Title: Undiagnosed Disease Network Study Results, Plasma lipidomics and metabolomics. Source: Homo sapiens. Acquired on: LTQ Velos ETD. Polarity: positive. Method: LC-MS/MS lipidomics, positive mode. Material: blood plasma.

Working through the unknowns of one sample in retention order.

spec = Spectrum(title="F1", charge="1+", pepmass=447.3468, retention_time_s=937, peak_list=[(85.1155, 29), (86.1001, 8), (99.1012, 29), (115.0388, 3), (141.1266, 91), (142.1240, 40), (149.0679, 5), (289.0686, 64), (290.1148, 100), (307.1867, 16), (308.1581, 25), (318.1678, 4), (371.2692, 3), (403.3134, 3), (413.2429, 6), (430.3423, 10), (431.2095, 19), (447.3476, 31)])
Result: Tentative composition C28H47O4+. This scan alone may not settle the call. Some main peaks are unassigned, so the spectrum may be mixed.

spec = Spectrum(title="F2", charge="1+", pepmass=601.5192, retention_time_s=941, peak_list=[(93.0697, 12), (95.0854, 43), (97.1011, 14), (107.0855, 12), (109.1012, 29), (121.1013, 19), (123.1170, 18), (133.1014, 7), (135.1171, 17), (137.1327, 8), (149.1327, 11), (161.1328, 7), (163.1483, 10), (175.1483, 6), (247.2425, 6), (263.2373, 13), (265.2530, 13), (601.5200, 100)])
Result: C39H69O4+; most likely C39H70O5 as [M+H-H2O]+. No structure assigned. (p = 0.84).
Annotated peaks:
  601.5200 C39H69O4+ (precursor)
  265.2530 C18H33O+
  263.2373 C18H31O+
  247.2425 C18H31+
  175.1483 C13H19+
  163.1483 C12H19+
  161.1328 C12H17+
  149.1327 C11H17+
  137.1327 C10H17+
  135.1171 C10H15+
  133.1014 C10H13+
  123.1170 C9H15+
  121.1013 C9H13+
  109.1012 C8H13+
  107.0855 C8H11+
  97.1011 C7H13+
  95.0854 C7H11+
  93.0697 C7H9+

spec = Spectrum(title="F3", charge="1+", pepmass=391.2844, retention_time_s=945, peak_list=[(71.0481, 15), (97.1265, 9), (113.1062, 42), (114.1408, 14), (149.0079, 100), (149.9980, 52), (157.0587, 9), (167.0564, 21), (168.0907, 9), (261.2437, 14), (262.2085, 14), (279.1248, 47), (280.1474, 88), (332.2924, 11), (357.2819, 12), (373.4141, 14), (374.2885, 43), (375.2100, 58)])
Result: Tentative composition C24H39O4+. This scan alone may not settle the call. Some main peaks are unassigned, so the spectrum may be mixed.

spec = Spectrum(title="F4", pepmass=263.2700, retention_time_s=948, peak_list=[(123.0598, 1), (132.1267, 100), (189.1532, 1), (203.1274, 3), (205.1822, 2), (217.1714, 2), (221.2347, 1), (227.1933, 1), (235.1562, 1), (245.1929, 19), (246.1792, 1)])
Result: Tentative composition C14H35N2O2+. This scan alone may not settle the call. (p = 0.73)

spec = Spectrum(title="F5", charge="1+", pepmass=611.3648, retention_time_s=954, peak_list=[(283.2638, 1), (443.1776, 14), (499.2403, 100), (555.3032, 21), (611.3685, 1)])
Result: Tentative composition C40H52O3P+. Likely class: Benzene and substituted derivatives. (p = 0.66).
Annotated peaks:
  611.3685 C40H52O3P+ (precursor)
  555.3032 C36H44O3P+ (C4H8 lost)
  499.2403 C32H36O3P+ (C8H16 lost)
  443.1776 C28H28O3P+ (C12H24 lost)
Ranked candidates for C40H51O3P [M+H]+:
  0.10 CC(C)(C)c1ccc(OP(Oc2ccc(-c3ccccc3)cc2)Oc2ccc(C(C)(C)C)cc2C(C)(C)C)c(C(C)(C)C)c1 (in silico)
  0.90 none of these

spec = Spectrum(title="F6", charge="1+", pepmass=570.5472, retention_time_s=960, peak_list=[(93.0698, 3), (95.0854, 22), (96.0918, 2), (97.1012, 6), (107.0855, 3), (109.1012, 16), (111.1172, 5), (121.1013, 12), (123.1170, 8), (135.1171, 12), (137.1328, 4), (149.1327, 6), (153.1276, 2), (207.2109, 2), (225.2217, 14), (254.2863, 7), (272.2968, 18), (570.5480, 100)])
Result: Small ions: 153.1276 C10H17O+, 149.1327 C11H17+, 137.1328 C10H17+, 135.1171 C10H15+, 123.1170 C9H15+, 121.1013 C9H13+, 111.1172 C8H15+, 109.1012 C8H13+, 107.0855 C8H11+, 97.1012 C7H13+, 95.0854 C7H11+, 93.0698 C7H9+. No confident formula. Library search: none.

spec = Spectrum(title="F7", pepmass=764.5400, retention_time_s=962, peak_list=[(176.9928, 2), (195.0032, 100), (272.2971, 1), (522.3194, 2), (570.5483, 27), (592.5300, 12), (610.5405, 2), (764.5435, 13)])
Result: Tentative composition C40H79NO10P+. This scan alone may not settle the call. Some main peaks are unassigned, so the spectrum may be mixed.

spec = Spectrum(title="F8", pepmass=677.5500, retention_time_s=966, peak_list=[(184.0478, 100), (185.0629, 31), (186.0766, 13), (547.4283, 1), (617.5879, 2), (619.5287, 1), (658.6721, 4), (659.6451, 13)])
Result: Likely inorganic or metal-containing ion. This scan alone may not settle the call. (p = 0.78)

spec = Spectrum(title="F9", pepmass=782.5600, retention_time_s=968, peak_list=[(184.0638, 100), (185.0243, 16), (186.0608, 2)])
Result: Tentative composition C44H79NO8P+. What was isolated is the M+2 isotope of that ion.

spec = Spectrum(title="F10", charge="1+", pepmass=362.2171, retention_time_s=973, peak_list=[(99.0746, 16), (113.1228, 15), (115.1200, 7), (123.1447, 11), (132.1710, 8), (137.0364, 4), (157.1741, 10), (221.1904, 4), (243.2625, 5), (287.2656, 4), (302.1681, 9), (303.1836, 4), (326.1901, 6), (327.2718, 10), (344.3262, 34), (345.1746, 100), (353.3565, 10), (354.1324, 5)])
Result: Composition C17H32NO7+; not identified further. This scan alone may not settle the call.

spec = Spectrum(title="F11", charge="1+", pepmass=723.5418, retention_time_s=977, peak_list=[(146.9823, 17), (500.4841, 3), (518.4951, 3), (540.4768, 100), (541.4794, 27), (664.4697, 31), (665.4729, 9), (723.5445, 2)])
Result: A weak lead: SM 34:2;O2, C39H77N2O6P, [M+Na]+. (p = 0.53).
Annotated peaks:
  723.5445 C39H77N2NaO6P+ (precursor)
  664.4697 C36H68NNaO6P+ (C3H9N lost)
  146.9823 C2H5NaO4P+

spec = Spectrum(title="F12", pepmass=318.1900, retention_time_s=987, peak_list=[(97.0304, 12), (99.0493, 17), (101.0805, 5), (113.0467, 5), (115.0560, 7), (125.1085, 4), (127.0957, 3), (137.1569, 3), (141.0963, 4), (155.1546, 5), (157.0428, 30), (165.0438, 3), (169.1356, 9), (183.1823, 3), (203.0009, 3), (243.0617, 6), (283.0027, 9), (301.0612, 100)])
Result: Composition C15H28NO6+; not identified further. This scan alone may not settle the call. Some main peaks are unassigned, so the spectrum may be mixed.

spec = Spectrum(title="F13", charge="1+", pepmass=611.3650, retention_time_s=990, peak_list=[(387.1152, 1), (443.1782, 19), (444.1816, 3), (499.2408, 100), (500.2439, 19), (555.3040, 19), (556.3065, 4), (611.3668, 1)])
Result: Tentative composition C40H52O3P+. Likely class: Benzene and substituted derivatives. (p = 0.66).
Annotated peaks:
  611.3668 C40H52O3P+ (precursor)
  555.3040 C36H44O3P+ (C4H8 lost)
  499.2408 C32H36O3P+ (C8H16 lost)
  443.1782 C28H28O3P+ (C12H24 lost)
Ranked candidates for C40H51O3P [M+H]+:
  0.10 CC(C)(C)c1ccc(OP(Oc2ccc(-c3ccccc3)cc2)Oc2ccc(C(C)(C)C)cc2C(C)(C)C)c(C(C)(C)C)c1 (in silico)
  0.90 none of these

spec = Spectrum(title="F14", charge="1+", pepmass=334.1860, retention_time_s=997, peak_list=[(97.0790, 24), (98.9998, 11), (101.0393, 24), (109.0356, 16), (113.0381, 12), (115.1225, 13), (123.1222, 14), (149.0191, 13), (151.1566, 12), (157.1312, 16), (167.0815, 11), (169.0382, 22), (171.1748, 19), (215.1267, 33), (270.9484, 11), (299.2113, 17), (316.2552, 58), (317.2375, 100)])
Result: Small ions: 171.1748 C11H23O+, 167.0815 C8H11N2O2+, 115.1225 C6H15N2+, 113.0381 C9H5+, 101.0393 C8H5+. No confident formula. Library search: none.

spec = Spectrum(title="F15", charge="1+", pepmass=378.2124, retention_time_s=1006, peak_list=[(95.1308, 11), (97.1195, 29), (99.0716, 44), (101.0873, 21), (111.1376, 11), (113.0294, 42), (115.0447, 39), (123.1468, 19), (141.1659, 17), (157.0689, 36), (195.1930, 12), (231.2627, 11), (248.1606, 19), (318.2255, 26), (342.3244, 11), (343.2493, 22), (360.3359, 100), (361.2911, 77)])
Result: No confident formula. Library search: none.

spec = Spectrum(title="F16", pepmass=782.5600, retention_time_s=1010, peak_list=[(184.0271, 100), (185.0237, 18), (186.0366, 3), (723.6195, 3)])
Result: Tentative composition C44H79NO8P+. What was isolated is the M+2 isotope of that ion.

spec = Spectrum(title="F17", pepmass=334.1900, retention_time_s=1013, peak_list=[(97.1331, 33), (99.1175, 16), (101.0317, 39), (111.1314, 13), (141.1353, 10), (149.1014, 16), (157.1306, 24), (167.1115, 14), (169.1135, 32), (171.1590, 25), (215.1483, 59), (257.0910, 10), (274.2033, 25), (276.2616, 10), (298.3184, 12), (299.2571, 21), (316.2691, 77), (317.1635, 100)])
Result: Precursor loses NH3 to 317.1635. Small ions: 99.1175 C7H15+. No confident formula. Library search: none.

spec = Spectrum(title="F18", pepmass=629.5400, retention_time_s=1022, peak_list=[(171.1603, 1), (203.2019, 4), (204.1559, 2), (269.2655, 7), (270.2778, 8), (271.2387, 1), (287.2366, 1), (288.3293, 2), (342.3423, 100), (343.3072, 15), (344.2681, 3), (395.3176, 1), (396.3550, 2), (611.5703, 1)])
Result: Tentative composition C41H71O4+. What was isolated is the M+2 isotope of that ion.

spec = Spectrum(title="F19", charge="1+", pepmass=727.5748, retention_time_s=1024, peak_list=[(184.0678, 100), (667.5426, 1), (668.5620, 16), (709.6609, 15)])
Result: Tentative composition C41H80N2O6P+.

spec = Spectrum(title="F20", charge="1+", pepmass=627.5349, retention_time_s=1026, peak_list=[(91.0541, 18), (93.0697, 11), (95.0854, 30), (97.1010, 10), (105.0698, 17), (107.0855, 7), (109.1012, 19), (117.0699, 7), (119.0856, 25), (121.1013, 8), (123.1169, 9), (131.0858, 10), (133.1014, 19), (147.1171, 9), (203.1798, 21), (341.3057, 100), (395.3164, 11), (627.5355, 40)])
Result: Tentative composition C41H71O4+.
Annotated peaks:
  627.5355 C41H71O4+ (precursor)
  395.3164 C24H43O4+
  341.3057 C21H41O3+
  203.1798 C15H23+
  147.1171 C11H15+
  133.1014 C10H13+
  131.0858 C10H11+
  123.1169 C9H15+
  121.1013 C9H13+
  119.0856 C9H11+
  117.0699 C9H9+
  109.1012 C8H13+
  107.0855 C8H11+
  105.0698 C8H9+
  97.1010 C7H13+
  95.0854 C7H11+
  93.0697 C7H9+
  91.0541 C7H7+

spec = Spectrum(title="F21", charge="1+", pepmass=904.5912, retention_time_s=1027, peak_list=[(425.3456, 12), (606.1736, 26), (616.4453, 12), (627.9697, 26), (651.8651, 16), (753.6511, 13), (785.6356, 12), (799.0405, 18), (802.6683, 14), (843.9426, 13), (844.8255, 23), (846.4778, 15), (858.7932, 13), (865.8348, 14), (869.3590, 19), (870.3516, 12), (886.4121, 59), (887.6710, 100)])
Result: Tentative composition C47H87NO13P+.

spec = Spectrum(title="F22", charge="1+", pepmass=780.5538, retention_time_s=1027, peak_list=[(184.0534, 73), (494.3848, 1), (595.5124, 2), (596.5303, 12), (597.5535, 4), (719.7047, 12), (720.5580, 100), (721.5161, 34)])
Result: Tentative composition C44H79NO8P+.

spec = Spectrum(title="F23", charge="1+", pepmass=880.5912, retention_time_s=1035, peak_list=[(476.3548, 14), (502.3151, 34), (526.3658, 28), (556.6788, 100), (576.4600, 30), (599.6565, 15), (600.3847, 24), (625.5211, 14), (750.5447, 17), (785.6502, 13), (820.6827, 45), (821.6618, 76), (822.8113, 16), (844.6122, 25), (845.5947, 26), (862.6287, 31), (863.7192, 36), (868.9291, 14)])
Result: Tentative composition C45H87NO13P+.

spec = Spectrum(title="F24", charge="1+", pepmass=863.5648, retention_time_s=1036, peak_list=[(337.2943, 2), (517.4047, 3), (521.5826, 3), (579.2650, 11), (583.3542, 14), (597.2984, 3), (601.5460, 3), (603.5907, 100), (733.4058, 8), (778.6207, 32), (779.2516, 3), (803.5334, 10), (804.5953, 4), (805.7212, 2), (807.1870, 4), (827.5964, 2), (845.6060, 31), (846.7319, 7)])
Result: Tentative composition C45H84O13P+. This scan alone may not settle the call.

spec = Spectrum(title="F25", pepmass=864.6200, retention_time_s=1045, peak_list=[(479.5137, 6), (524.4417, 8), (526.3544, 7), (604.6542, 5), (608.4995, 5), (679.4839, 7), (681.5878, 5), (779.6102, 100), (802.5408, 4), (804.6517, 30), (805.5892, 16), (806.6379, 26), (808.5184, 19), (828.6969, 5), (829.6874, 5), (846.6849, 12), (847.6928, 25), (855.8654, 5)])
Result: Tentative composition C46H90NO11S+. This scan alone may not settle the call.
